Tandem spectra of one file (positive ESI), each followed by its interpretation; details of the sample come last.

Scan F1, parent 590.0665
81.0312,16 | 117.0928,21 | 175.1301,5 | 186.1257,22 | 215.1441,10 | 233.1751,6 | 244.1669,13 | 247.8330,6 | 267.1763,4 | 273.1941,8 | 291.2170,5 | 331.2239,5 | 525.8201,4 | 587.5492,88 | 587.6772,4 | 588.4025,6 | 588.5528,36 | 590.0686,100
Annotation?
Likely inorganic or metal-containing ion. Eluted at 8.8 min.

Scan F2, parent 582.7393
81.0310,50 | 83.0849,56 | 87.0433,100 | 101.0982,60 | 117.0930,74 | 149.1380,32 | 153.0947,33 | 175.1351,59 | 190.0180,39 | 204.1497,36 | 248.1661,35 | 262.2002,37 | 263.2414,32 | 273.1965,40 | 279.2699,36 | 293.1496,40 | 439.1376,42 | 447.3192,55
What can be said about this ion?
Low-mass fragments fit 87.0433 C4H7O2+, 83.0849 C6H11+. No formula scored well. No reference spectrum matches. Eluted at 8.8 min.

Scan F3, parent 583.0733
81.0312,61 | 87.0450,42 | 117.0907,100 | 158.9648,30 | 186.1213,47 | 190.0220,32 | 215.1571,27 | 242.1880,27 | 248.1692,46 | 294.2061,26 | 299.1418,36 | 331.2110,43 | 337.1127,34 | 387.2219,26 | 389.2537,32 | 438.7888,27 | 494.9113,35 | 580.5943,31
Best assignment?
Likely inorganic or metal-containing ion. A better scan would help confirm this. Eluted at 8.8 min.

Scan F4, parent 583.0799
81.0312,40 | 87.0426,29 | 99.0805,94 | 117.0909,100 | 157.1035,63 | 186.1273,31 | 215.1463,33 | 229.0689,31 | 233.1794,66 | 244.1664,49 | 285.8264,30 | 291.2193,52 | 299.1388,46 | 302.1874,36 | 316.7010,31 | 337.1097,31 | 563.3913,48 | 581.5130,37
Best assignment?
Likely inorganic or metal-containing ion. A better scan would help confirm this. Eluted at 8.9 min.

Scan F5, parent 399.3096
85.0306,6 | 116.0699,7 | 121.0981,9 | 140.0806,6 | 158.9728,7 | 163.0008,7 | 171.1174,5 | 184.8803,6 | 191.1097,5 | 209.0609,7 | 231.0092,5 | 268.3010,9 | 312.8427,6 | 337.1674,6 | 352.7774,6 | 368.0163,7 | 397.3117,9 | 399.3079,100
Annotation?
Best ion formula, uncertain: C28H40Na+. This ion alone may not settle the call. Eluted at 8.9 min.

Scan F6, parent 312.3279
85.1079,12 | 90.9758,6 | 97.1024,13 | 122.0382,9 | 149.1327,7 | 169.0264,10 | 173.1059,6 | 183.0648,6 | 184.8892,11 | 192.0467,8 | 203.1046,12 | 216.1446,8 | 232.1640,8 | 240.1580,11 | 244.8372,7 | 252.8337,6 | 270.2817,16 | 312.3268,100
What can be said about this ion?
Best ion formula, uncertain: C20H42NO+. Eluted at 8.9 min.

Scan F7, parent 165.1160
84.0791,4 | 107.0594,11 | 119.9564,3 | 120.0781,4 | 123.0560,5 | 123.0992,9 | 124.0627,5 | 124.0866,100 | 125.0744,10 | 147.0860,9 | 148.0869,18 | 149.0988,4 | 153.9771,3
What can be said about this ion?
Candidate ion formulas, none certain: C8H13N4+, score 0.66. Under C8H13N4+: fragments: 148.0869 C8H10N3+, 124.0866 C6H10N3+, 107.0594 C6H7N2+. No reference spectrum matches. Eluted at 8.9 min.

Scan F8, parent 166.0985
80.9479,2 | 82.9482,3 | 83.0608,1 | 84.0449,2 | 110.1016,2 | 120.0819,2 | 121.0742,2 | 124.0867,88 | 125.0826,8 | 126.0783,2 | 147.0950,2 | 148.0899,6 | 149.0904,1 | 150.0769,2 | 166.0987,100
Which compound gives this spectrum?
C8H12N3O+; most likely C8H11N3O as [M+H]+. No structure assigned. Eluted at 8.9 min.
Ranked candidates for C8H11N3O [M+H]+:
CC(=O)Nc1ccc(C)c(N)n1 (in silico): 0.08
CC(=O)Nc1cc(C)cc(N)n1 (in silico): 0.04
CC(=O)Nc1nc(N)ccc1C (in silico): 0.03
something else: 0.85
Peak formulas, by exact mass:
124.0867 C6H10N3+
148.0899 C8H10N3+
166.0987 C8H12N3O+ precursor

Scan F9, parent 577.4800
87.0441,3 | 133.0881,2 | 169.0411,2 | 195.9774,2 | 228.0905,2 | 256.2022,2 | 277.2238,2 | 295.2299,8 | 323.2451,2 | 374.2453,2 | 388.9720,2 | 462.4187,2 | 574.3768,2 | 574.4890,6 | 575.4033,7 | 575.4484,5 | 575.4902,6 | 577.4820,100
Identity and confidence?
Best ion formula, uncertain: C34H66NaO5+. A better scan would help confirm this. Eluted at 9.0 min.

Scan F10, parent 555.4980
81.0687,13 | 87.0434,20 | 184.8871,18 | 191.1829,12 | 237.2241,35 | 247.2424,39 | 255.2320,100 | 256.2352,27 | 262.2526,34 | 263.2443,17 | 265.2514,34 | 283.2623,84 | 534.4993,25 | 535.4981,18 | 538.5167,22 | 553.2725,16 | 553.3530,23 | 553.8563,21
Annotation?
Best ion formula, uncertain: C34H67O5+. A better scan would help confirm this. Eluted at 9.0 min.
Ranked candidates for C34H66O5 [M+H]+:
11-(11-hydroxyhexadecanoyloxy)octadecanoic acid, CCCCCCCC(CCCCCCCCCC(=O)O)OC(=O)CCCCCCCCCC(O)CCCCC: 0.11
something else: 0.89
Peak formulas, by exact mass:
81.0687 C6H9+
87.0434 C4H7O2+
191.1829 C14H23+
237.2241 C16H29O+
247.2424 C18H31+
255.2320 C16H31O2+
283.2623 C18H35O2+

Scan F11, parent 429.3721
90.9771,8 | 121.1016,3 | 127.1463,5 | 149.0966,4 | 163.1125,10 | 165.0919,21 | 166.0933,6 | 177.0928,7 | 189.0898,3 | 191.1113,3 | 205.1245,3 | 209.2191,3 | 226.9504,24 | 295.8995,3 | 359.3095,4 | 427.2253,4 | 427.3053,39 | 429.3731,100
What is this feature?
The ion is C29H49O2+. A better scan would help confirm this. Eluted at 9.0 min.

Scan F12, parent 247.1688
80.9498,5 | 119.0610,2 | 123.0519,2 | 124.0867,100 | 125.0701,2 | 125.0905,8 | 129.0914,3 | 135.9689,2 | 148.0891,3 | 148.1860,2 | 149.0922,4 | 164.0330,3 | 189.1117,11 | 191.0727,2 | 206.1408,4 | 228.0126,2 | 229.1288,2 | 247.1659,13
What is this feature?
Best ion formula, uncertain: C12H19N6+. A better scan would help confirm this. Eluted at 9.0 min.
Peak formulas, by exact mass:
124.0867 C6H10N3+
247.1659 C12H19N6+ precursor

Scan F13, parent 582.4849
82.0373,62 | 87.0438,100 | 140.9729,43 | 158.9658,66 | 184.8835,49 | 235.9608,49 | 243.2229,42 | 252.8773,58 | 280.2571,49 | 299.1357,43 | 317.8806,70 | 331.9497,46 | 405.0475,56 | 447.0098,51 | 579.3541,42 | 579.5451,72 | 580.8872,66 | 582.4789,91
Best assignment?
Best ion formula, uncertain: C36H65NNaO3+. This ion alone may not settle the call. Eluted at 9.0 min.

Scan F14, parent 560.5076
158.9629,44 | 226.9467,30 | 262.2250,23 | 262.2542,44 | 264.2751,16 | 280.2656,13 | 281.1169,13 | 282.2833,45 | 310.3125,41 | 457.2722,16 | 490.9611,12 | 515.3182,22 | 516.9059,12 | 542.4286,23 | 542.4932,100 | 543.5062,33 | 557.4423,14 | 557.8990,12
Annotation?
Best ion formula, uncertain: C36H66NO3+. Eluted at 9.0 min.

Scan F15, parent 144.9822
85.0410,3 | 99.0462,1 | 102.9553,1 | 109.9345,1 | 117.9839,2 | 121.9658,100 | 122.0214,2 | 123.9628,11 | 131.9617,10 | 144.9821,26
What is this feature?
Likely inorganic or metal-containing ion. Eluted at 9.1 min.

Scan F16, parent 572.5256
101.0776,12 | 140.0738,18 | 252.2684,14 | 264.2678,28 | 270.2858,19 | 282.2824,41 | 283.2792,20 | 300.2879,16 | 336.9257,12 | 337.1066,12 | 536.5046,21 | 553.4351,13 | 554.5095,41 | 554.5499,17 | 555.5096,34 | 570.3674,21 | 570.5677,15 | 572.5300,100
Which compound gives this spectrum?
The ion is C34H70NO5+. A better scan would help confirm this. Eluted at 9.1 min.

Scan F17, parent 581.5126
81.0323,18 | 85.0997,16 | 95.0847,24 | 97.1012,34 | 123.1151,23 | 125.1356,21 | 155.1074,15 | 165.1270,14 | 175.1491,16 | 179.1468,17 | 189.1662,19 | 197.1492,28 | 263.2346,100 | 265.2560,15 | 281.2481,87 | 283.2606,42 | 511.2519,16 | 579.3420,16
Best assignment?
Best ion formula, uncertain: C36H69O5+. A better scan would help confirm this. Eluted at 9.1 min.

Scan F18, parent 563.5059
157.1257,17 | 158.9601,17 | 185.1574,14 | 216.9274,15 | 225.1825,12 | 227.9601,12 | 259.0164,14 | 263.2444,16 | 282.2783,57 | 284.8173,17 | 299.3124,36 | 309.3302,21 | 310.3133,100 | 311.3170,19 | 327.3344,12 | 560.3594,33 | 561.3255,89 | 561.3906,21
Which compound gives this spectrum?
Best ion formula, uncertain: C36H67O4+. A better scan would help confirm this. Much of the strong signal is not assigned to this ion. Eluted at 9.1 min.

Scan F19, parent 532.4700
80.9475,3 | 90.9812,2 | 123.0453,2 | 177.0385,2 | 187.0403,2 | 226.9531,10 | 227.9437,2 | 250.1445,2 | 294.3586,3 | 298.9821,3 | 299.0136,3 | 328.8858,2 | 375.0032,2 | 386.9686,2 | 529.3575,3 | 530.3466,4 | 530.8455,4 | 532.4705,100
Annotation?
The ion is C32H63NNaO3+. This ion alone may not settle the call. Eluted at 9.2 min.

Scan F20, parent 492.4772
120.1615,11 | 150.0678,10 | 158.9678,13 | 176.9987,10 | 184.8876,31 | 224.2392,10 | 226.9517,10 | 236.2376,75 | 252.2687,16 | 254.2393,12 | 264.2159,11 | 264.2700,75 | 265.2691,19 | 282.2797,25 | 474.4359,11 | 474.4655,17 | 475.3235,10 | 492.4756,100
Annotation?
The ion is C32H62NO2+. A better scan would help confirm this. Eluted at 9.2 min.

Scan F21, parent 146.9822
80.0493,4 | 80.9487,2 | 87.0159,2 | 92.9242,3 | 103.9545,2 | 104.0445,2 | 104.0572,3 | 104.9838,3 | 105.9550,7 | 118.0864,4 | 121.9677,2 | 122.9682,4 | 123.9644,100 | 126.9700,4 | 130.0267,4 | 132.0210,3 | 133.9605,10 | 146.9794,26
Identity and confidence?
Likely inorganic or metal-containing ion. Eluted at 9.3 min.

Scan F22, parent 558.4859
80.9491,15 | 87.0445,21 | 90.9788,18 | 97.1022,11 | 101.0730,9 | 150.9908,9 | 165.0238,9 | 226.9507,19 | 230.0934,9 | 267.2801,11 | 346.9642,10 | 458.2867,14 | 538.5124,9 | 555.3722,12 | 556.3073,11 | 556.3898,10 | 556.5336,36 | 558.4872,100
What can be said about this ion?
The ion is C34H65NNaO3+. This ion alone may not settle the call. Eluted at 9.3 min.

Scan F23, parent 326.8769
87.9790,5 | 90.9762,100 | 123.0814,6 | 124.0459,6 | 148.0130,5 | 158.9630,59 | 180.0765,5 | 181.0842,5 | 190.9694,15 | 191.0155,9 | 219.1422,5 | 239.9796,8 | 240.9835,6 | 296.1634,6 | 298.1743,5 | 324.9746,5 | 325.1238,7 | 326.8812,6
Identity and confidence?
Likely salt cluster ion: C2H4O4Cl2F3Na3K+. A better scan would help confirm this. Eluted at 9.3 min.

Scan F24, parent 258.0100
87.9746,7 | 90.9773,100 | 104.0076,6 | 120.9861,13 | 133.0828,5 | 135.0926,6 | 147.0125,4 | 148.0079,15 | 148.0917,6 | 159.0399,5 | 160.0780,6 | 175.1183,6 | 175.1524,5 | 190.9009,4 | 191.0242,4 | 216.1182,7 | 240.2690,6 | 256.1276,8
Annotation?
Likely inorganic or metal-containing ion. Eluted at 9.3 min.

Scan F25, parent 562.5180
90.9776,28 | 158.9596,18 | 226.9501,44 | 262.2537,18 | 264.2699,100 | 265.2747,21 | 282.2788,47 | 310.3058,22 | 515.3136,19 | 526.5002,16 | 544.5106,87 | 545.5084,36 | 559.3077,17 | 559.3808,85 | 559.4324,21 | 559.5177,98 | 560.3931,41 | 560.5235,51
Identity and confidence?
A weak lead: Cer 36:3;O2, C36H67NO3, [M+H]+. Much of the strong signal is not assigned to this ion. Eluted at 9.3 min.

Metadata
Sample origin: Homo sapiens
MS platform: impact
Sample: extract: ethanol-water (9:1); method: C18 reverse phase, ESI positive, Maxis Impact HD; clinical group: healthy; material: feces; time: day 2
Title: Malawi Legume Study
